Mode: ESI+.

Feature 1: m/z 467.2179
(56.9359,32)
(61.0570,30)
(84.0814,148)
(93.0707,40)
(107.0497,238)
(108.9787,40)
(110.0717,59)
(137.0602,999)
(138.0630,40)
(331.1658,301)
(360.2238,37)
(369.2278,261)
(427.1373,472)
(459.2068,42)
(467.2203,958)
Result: Fragments with one fitting formula: 110.0717 C5H8N3+, 107.0497 C7H7O+, 84.0814 C5H10N+. No formula scored well. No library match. It comes off at 13.0 min.

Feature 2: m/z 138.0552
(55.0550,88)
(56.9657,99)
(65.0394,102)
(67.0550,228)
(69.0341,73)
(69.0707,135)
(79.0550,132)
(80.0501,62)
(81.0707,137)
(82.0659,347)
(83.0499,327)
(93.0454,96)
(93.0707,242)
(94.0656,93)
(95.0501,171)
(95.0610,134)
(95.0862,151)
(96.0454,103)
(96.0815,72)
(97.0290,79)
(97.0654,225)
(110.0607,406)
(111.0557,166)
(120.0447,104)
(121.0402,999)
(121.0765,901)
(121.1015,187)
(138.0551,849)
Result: Ion formula probably C7H8NO2+. It comes off at 13.0 min.

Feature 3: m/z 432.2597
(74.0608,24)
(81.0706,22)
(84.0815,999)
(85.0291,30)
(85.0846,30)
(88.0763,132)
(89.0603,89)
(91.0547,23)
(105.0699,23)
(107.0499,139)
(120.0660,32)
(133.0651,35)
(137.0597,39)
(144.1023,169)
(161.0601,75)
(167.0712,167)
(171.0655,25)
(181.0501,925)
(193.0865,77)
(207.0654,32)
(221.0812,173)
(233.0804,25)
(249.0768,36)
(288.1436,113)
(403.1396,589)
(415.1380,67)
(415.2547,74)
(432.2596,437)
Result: Fragments with one fitting formula: 167.0712 C9H11O3+, 144.1023 C7H14NO2+, 107.0499 C7H7O+, 89.0603 C4H9O2+, 88.0763 C4H10NO+, 84.0815 C5H10N+. No formula scored well. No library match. It comes off at 13.0 min.

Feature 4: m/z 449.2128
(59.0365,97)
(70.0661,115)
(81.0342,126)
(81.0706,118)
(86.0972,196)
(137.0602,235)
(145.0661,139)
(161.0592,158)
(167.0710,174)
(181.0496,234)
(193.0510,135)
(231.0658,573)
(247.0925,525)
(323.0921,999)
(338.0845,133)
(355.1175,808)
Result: Fragments with one fitting formula: 86.0972 C5H12N+, 81.0706 C6H9+, 81.0342 C5H5O+. No formula scored well. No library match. It comes off at 13.0 min.

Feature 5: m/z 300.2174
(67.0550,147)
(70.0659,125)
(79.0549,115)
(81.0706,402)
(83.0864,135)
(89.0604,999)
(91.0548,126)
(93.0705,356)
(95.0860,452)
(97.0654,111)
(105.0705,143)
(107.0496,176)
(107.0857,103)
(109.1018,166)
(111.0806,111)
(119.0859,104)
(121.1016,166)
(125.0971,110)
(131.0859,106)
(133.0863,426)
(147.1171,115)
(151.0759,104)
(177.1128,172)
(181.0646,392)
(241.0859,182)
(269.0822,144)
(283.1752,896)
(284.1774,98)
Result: Ion C16H30NO4+, likely [M+NH4]+ of C16H26O4; structure open. It comes off at 13.0 min.
Fragment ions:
  151.0759 = C9H11O2+ (C7H19NO2 lost)
  147.1171 = C11H15+ (C5H15NO4 lost)
  131.0859 = C10H11+ (C6H19NO4 lost)
  125.0971 = C8H13O+ (C8H17NO3 lost)
  121.1016 = C9H13+ (C7H17NO4 lost)
  119.0859 = C9H11+ (C7H19NO4 lost)
  111.0806 = C7H11O+ (C9H19NO3 lost)
  109.1018 = C8H13+ (C8H17NO4 lost)
  107.0857 = C8H11+ (C8H19NO4 lost)
  107.0496 = C7H7O+ (C9H23NO3 lost)
  105.0705 = C8H9+ (C8H21NO4 lost)
  97.0654 = C6H9O+
  95.0860 = C7H11+
  93.0705 = C7H9+
  91.0548 = C7H7+
  83.0864 = C6H11+
  81.0706 = C6H9+
  79.0549 = C6H7+
  67.0550 = C5H7+

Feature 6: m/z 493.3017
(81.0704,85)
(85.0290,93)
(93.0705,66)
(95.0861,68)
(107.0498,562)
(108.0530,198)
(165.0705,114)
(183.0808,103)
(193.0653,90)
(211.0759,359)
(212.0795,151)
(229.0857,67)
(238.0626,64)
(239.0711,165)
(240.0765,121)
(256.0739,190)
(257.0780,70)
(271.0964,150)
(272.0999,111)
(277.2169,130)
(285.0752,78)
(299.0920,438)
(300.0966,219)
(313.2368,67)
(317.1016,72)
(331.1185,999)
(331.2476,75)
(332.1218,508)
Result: Fragments with one fitting formula: 107.0498 C7H7O+, 95.0861 C7H11+, 93.0705 C7H9+, 85.0290 C4H5O2+, 81.0704 C6H9+. No formula scored well. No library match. It comes off at 13.1 min.

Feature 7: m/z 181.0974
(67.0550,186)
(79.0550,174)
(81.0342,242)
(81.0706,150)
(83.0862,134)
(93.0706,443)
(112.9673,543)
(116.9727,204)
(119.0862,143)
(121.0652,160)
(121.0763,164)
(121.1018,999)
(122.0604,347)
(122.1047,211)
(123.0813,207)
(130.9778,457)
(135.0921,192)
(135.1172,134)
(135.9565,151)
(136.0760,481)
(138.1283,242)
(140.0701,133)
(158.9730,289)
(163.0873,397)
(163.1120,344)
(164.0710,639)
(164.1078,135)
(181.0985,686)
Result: The ion is C9H13N2O2+. It comes off at 13.1 min.

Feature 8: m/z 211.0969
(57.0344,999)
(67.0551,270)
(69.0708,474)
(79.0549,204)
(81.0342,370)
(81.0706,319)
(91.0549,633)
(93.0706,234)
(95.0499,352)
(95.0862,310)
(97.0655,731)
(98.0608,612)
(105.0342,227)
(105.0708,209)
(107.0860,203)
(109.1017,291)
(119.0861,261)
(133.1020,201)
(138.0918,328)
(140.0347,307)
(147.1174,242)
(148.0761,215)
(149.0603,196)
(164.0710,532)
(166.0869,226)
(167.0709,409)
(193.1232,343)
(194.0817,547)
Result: Ion C11H15O4+, likely [M+H]+ of C11H14O4; structure open. It comes off at 13.1 min.
Fragment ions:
  167.0709 = C9H11O3+ (C2H4O lost)
  149.0603 = C9H9O2+ (C2H6O2 lost)
  133.1020 = C10H13+ (CH2O4 lost)
  119.0861 = C9H11+ (C2H4O4 lost)
  109.1017 = C8H13+ (C3H2O4 lost)
  107.0860 = C8H11+ (C3H4O4 lost)
  105.0708 = C8H9+ (C3H6O4 lost)
  105.0342 = C7H5O+ (C4H10O3 lost)
  97.0655 = C6H9O+ (C5H6O3 lost)
  95.0862 = C7H11+ (C4H4O4 lost)
  95.0499 = C6H7O+ (C5H8O3 lost)
  93.0706 = C7H9+ (C4H6O4 lost)
  91.0549 = C7H7+ (C4H8O4 lost)
  81.0706 = C6H9+ (C5H6O4 lost)
  81.0342 = C5H5O+ (C6H10O3 lost)
  79.0549 = C6H7+ (C5H8O4 lost)
  69.0708 = C5H9+ (C6H6O4 lost)
  67.0551 = C5H7+ (C6H8O4 lost)
  57.0344 = C3H5O+ (C8H10O3 lost)

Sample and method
Organism or sample type: Cyrtopodium glutiniferum
Mass spectrometer: Q Exactive Plus
Preparation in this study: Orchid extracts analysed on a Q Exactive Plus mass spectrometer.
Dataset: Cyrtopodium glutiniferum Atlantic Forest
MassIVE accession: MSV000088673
